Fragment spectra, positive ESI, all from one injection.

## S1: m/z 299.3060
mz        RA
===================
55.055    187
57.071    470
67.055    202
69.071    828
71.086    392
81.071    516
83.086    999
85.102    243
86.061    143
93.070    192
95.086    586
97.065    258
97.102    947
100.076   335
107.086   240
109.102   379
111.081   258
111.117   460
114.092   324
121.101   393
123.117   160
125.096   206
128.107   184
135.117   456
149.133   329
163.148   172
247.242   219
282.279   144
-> Fragments with one fitting formula: 128.107 C7H14NO+, 114.092 C6H12NO+, 111.117 C8H15+, 100.076 C5H10NO+, 97.102 C7H13+, 97.065 C6H9O+, 95.086 C7H11+, 93.070 C7H9+, 86.061 C4H8NO+, 85.102 C6H13+, 83.086 C6H11+, 81.071 C6H9+, 71.086 C5H11+, 69.071 C5H9+, 67.055 C5H7+. RT 37.2 min.

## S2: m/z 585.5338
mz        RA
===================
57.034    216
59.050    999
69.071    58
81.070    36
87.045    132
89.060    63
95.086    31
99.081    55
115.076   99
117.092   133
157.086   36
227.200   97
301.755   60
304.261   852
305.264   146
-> Fragments with one fitting formula: 117.092 C6H13O2+, 115.076 C6H11O2+, 99.081 C6H11O+, 89.060 C4H9O2+, 87.045 C4H7O2+, 69.071 C5H9+, 59.050 C3H7O+. RT 37.3 min.

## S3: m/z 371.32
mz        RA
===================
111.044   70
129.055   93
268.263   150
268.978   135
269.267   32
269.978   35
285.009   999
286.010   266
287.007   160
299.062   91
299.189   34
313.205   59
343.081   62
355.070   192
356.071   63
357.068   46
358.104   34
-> Fragments with one fitting formula: 129.055 C6H9O3+, 111.044 C6H7O2+. RT 37.3 min.

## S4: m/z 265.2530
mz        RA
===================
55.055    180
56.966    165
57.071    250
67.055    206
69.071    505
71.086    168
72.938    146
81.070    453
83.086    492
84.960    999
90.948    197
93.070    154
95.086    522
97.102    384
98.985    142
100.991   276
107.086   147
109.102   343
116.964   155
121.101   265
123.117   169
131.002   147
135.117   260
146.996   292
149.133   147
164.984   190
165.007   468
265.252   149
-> Fragments with one fitting formula: 149.133 C11H17+, 135.117 C10H15+, 123.117 C9H15+, 121.101 C9H13+, 109.102 C8H13+, 107.086 C8H11+, 97.102 C7H13+, 95.086 C7H11+, 93.070 C7H9+, 83.086 C6H11+, 81.070 C6H9+, 71.086 C5H11+, 69.071 C5H9+, 67.055 C5H7+. RT 37.1 min.

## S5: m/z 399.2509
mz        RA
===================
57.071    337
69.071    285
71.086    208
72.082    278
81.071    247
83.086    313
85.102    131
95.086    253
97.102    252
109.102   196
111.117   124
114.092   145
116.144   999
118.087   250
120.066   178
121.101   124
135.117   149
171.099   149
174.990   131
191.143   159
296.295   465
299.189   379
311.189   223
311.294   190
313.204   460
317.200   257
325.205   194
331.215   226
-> Fragments with one fitting formula: 135.117 C10H15+, 121.101 C9H13+, 120.066 C4H10NO3+, 118.087 C5H12NO2+, 116.144 C7H18N+, 114.092 C6H12NO+, 111.117 C8H15+, 109.102 C8H13+, 97.102 C7H13+, 95.086 C7H11+, 85.102 C6H13+, 83.086 C6H11+, 81.071 C6H9+, 72.082 C4H10N+, 71.086 C5H11+, 69.071 C5H9+, 57.071 C4H9+. RT 37.2 min.

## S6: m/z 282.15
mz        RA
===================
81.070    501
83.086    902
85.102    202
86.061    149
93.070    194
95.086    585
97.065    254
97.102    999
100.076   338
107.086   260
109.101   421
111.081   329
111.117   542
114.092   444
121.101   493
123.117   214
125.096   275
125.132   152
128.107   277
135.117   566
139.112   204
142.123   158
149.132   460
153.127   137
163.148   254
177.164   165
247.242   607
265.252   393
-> Fragments with one fitting formula: 135.117 C10H15+, 125.132 C9H17+, 123.117 C9H15+, 121.101 C9H13+, 114.092 C6H12NO+, 111.117 C8H15+, 111.081 C7H11O+, 109.101 C8H13+, 107.086 C8H11+, 100.076 C5H10NO+, 97.102 C7H13+, 97.065 C6H9O+, 95.086 C7H11+, 93.070 C7H9+, 86.061 C4H8NO+, 85.102 C6H13+, 83.086 C6H11+, 81.070 C6H9+. RT 37.3 min.

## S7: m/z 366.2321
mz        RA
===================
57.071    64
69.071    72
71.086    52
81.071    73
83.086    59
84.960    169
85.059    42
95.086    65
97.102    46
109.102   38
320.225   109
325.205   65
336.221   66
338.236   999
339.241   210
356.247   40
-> Fragments with one fitting formula: 95.086 C7H11+, 83.086 C6H11+, 81.071 C6H9+, 71.086 C5H11+, 69.071 C5H9+. RT 37.2 min.

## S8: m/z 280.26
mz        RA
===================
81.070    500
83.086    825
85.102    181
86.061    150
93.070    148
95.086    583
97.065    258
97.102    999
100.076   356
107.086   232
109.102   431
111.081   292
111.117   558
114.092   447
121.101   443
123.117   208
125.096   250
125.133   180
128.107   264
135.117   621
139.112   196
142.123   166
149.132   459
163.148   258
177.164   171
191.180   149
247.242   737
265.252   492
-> Fragments with one fitting formula: 85.102 C6H13+. RT 37.2 min.

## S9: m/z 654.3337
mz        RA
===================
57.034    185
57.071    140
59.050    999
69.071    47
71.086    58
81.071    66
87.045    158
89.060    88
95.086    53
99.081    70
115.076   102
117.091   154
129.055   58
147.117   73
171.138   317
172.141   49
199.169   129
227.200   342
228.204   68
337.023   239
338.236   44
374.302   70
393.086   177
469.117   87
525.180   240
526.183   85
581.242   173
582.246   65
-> Fragments with one fitting formula: 147.117 C11H15+, 129.055 C6H9O3+, 117.091 C6H13O2+, 115.076 C6H11O2+, 99.081 C6H11O+, 95.086 C7H11+, 89.060 C4H9O2+, 87.045 C4H7O2+, 81.071 C6H9+, 71.086 C5H11+, 59.050 C3H7O+, 57.071 C4H9+. RT 37.2 min.

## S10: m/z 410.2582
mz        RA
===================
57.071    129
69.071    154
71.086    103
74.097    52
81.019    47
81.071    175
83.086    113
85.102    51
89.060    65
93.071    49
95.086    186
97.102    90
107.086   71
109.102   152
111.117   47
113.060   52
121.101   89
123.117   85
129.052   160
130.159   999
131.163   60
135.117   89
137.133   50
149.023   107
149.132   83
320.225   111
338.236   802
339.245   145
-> Fragments with one fitting formula: 149.132 C11H17+, 135.117 C10H15+, 130.159 C8H20N+, 123.117 C9H15+, 121.101 C9H13+, 113.060 C6H9O2+, 109.102 C8H13+, 107.086 C8H11+, 97.102 C7H13+, 95.086 C7H11+, 89.060 C4H9O2+, 85.102 C6H13+, 83.086 C6H11+, 81.071 C6H9+, 74.097 C4H12N+, 71.086 C5H11+, 69.071 C5H9+, 57.071 C4H9+. RT 37.2 min.

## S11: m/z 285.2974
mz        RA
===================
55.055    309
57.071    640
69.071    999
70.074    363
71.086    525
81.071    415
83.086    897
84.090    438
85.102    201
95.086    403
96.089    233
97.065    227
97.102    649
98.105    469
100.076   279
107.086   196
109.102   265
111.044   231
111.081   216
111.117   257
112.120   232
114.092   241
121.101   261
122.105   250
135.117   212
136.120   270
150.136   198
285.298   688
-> Fragments with one fitting formula: 85.102 C6H13+, 83.086 C6H11+, 81.071 C6H9+, 71.086 C5H11+, 69.071 C5H9+. RT 37.2 min.

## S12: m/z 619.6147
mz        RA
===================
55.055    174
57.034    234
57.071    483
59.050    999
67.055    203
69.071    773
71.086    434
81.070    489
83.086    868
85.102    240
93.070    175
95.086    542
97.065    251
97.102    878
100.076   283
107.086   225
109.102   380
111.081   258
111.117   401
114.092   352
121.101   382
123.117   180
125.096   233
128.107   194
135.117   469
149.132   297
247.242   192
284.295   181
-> Fragments with one fitting formula: 135.117 C10H15+, 128.107 C7H14NO+, 125.096 C8H13O+, 123.117 C9H15+, 121.101 C9H13+, 114.092 C6H12NO+, 111.117 C8H15+, 111.081 C7H11O+, 109.102 C8H13+, 107.086 C8H11+, 100.076 C5H10NO+, 97.102 C7H13+, 97.065 C6H9O+, 95.086 C7H11+, 93.070 C7H9+, 85.102 C6H13+, 83.086 C6H11+, 81.070 C6H9+, 71.086 C5H11+, 69.071 C5H9+, 67.055 C5H7+, 59.050 C3H7O+, 57.071 C4H9+, 57.034 C3H5O+, 55.055 C4H7+. RT 37.2 min.

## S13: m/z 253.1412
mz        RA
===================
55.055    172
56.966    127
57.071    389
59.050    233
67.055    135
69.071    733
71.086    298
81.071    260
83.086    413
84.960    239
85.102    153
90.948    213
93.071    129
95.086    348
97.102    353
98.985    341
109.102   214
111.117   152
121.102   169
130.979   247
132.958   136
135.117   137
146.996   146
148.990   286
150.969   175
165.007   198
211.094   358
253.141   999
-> Fragments with one fitting formula: 111.117 C8H15+, 109.102 C8H13+, 97.102 C7H13+, 95.086 C7H11+, 85.102 C6H13+, 83.086 C6H11+, 81.071 C6H9+, 71.086 C5H11+, 69.071 C5H9+, 67.055 C5H7+, 59.050 C3H7O+, 57.071 C4H9+. RT 37.2 min.

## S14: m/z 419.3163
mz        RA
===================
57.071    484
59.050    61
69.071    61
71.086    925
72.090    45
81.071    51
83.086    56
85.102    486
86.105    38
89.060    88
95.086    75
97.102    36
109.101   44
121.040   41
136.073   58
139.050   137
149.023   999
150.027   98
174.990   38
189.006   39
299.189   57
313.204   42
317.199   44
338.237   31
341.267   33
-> Fragments with one fitting formula: 139.050 C6H7N2O2+, 95.086 C7H11+, 89.060 C4H9O2+, 85.102 C6H13+, 83.086 C6H11+, 81.071 C6H9+, 71.086 C5H11+, 69.071 C5H9+, 59.050 C3H7O+. RT 37.1 min.

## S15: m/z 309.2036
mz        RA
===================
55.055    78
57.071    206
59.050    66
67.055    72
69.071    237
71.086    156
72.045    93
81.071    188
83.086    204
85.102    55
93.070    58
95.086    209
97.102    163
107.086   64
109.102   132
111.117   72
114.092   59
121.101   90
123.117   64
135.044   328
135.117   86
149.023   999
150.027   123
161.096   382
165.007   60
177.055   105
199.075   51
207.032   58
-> Fragments with one fitting formula: 123.117 C9H15+, 114.092 C6H12NO+, 111.117 C8H15+, 109.102 C8H13+, 107.086 C8H11+, 97.102 C7H13+, 95.086 C7H11+, 93.070 C7H9+, 85.102 C6H13+, 83.086 C6H11+, 81.071 C6H9+, 72.045 C3H6NO+, 71.086 C5H11+, 69.071 C5H9+, 67.055 C5H7+, 59.050 C3H7O+, 57.071 C4H9+. RT 37.2 min.

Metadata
Organism or sample type: Theonella swinhoei
MS platform: Q Exactive
Study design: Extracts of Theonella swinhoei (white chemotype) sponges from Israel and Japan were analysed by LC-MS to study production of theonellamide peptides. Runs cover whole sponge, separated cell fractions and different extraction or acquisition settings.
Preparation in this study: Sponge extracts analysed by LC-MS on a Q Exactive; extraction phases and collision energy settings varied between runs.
Study: Theonella swinhoei (white chemotype)
